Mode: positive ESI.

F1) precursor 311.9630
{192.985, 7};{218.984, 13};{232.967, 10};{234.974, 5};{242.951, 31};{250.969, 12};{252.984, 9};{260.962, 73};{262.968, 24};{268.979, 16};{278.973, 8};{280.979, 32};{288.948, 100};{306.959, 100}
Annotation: Reads as inorganic or metal-containing ion. Eluted at 0.6 min.

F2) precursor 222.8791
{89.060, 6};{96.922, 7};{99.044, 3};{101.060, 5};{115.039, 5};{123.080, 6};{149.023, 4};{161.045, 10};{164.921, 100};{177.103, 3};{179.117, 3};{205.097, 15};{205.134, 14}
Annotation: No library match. Formula: undetermined. Eluted at 0.7 min.

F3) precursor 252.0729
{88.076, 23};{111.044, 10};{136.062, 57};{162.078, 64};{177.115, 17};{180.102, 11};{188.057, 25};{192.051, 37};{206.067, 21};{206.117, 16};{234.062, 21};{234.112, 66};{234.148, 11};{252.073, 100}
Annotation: Ion formula C9H10N5O4+; adduct and structure open. Class: Carboxylic acids and derivatives. Eluted at 0.9 min.
Fragment ions: m/z 111.044 C6H7O2+; m/z 136.062 C5H6N5+; m/z 162.078 C7H8N5+; m/z 188.057 C8H6N5O+; m/z 192.051 C7H6N5O2+; m/z 206.067 C8H8N5O2+; m/z 234.062 C9H8N5O3+; m/z 252.073 C9H10N5O4+ (precursor)

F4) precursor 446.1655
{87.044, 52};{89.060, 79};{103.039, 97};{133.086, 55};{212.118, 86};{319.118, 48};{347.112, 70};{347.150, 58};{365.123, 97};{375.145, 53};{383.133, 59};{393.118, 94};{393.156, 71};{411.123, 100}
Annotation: Ion C19H28NO11+, likely [M+NH4]+ of C19H24O11; structure open. Eluted at 4.1 min.
Fragment ions: m/z 87.044 C4H7O2+; m/z 89.060 C4H9O2+; m/z 103.039 C4H7O3+; m/z 133.086 C6H13O3+; m/z 319.118 C17H19O6+; m/z 347.112 C18H19O7+; m/z 365.123 C18H21O8+; m/z 383.133 C18H23O9+; m/z 393.118 C19H21O9+

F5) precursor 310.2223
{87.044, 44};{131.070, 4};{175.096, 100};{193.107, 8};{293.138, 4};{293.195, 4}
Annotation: Ion C14H32NO6+, likely [M+NH4]+ of C14H28O6; structure open. Some main peaks are unassigned, so the spectrum may be mixed. Eluted at 5.4 min.

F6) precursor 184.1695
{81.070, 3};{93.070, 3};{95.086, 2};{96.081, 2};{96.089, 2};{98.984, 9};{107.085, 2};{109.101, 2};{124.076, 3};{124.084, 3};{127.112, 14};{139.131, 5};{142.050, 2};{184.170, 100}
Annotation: Ion C11H22NO+, likely [M+H]+ of C11H21NO; structure open. Eluted at 5.6 min.
Fragment ions: m/z 81.070 C6H9+; m/z 93.070 C7H9+; m/z 95.086 C7H11+; m/z 96.081 C6H10N+; m/z 107.085 C8H11+; m/z 109.101 C8H13+; m/z 127.112 C8H15O+; m/z 184.170 C11H22NO+ (precursor)

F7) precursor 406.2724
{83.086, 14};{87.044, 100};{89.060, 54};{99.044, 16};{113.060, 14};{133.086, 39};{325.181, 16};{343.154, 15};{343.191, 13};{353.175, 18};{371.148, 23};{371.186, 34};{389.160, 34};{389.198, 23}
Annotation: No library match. Formula: undetermined. Low-mass fragments fit 133.086 C6H13O3+, 113.060 C6H9O2+, 99.044 C5H7O2+, 89.060 C4H9O2+, 87.044 C4H7O2+, 83.086 C6H11+. Commonly read as 133.086 (polyethylene glycol unit), 89.060 (polyethylene glycol unit), though other structures fit. Eluted at 6.9 min.

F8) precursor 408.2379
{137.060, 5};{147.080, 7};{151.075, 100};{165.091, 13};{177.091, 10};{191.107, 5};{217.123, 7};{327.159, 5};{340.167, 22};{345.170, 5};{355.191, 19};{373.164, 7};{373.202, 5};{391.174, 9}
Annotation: Tentatively 2,3-bis[(3,4-dimethoxyphenyl)methyl]butane-1,4-diol, COc1ccc(CC(CO)C(CO)Cc2ccc(OC)c(OC)c2)cc1OC (C22H30O6, [M+NH4]+). Eluted at 7.3 min.
Ranked candidates for C22H30O6 [M+NH4]+: 2,3-bis[(3,4-dimethoxyphenyl)methyl]butane-1,4-diol, COc1ccc(CC(CO)C(CO)Cc2ccc(OC)c(OC)c2)cc1OC, p=0.51; other, p=0.49
Fragment ions: m/z 137.060 C8H9O2+; m/z 147.080 C10H11O+; m/z 151.075 C9H11O2+; m/z 165.091 C10H13O2+; m/z 177.091 C11H13O2+; m/z 191.107 C12H15O2+; m/z 217.123 C14H17O2+; m/z 327.159 C20H23O4+; m/z 340.167 C21H24O4+•; m/z 345.170 C20H25O5+; m/z 355.191 C22H27O4+; m/z 373.202 C22H29O5+

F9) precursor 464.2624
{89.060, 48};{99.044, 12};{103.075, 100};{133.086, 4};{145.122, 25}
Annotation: Best ion formula, uncertain: C23H39NNaO7+. Another ion of the same compound would help confirm this. Eluted at 7.5 min.
Fragment ions: m/z 89.060 C4H9O2+; m/z 99.044 C5H7O2+; m/z 103.075 C5H11O2+; m/z 133.086 C6H13O3+; m/z 145.122 C8H17O2+

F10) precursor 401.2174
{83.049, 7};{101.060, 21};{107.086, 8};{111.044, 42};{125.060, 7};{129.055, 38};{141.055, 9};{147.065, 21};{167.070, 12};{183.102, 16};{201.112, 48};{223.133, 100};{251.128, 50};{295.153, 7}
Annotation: Tentatively (AA-BD)2 cylic, O=C1CCCCC(=O)OCCCCOC(=O)CCCCC(=O)OCCCCO1 or a related isomer (C20H32O8, [M+H]+). Eluted at 7.5 min.
Ranked candidates: (AA-BD)2 cylic, O=C1CCCCC(=O)OCCCCOC(=O)CCCCC(=O)OCCCCO1 as [M+H]+, p=0.18; (AA-BD)2 linear, O=C(O)CCCCC(=O)OCCCCOC(=O)CCCCC(=O)OCCCCO as [M+H-H2O]+, p=0.03; other, p=0.79
Fragment ions: m/z 83.049 C5H7O+; m/z 101.060 C5H9O2+; m/z 107.086 C8H11+; m/z 111.044 C6H7O2+; m/z 125.060 C7H9O2+; m/z 129.055 C6H9O3+; m/z 141.055 C7H9O3+; m/z 147.065 C6H11O4+; m/z 167.070 C9H11O3+; m/z 183.102 C10H15O3+; m/z 201.112 C10H17O4+; m/z 223.133 C13H19O3+; m/z 251.128 C14H19O4+

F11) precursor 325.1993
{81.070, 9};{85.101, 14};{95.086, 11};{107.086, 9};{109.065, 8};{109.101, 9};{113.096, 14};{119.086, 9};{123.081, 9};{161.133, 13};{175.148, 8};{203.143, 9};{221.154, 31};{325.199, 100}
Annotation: Best ion formula, uncertain: C16H30NaO5+. Another ion of the same compound would help confirm this. Eluted at 7.8 min.
Fragment ions: m/z 81.070 C6H9+; m/z 85.101 C6H13+; m/z 95.086 C7H11+; m/z 107.086 C8H11+; m/z 109.065 C7H9O+; m/z 109.101 C8H13+; m/z 113.096 C7H13O+; m/z 119.086 C9H11+; m/z 123.081 C8H11O+; m/z 161.133 C12H17+; m/z 175.148 C13H19+; m/z 203.143 C14H19O+; m/z 221.154 C14H21O2+; m/z 325.199 C16H30NaO5+ (precursor)

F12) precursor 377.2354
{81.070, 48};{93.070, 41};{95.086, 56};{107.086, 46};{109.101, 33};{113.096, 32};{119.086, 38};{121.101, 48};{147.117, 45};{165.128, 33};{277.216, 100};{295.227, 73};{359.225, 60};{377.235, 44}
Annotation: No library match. Formula candidates: C19H37O5S+ (score 0.62, explains 92%). Top candidate: [M+H]+ of C19H36O5S. Under C19H37O5S+: fragment formulas: 359.225 C19H35O4S+, 295.227 C18H31O3+, 277.216 C18H29O2+, 165.128 C11H17O+, 147.117 C11H15+, 121.101 C9H13+, 119.086 C9H11+, 113.096 C7H13O+, 109.101 C8H13+, 107.086 C8H11+, 95.086 C7H11+, 93.070 C7H9+, 81.070 C6H9+. Precursor loses H2O to 359.225. Eluted at 8.0 min.

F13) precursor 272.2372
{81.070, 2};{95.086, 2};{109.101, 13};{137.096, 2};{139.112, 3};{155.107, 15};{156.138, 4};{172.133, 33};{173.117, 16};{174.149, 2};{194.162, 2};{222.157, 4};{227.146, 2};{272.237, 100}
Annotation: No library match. Formula: undetermined. Low-mass fragments fit 109.101 C8H13+, 95.086 C7H11+, 81.070 C6H9+. Eluted at 8.1 min.

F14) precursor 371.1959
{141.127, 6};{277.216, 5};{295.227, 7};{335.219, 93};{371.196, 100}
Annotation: Best ion formula, uncertain: C18H33ClNaO4+. Eluted at 10.2 min.
Ranked candidates for C18H33ClO4 [M+Na]+: CCC(Cl)C1OC(C)(CC(CC)C(O)CC(=O)OC)CC1CC, p=0.10; other, p=0.90
Fragment ions: m/z 141.127 C9H17O+; m/z 277.216 C18H29O2+; m/z 295.227 C18H31O3+; m/z 335.219 C18H32NaO4+; m/z 371.196 C18H33ClNaO4+ (precursor)

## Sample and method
Source given for the study: environmental samples
Instrument: Q Exactive
Study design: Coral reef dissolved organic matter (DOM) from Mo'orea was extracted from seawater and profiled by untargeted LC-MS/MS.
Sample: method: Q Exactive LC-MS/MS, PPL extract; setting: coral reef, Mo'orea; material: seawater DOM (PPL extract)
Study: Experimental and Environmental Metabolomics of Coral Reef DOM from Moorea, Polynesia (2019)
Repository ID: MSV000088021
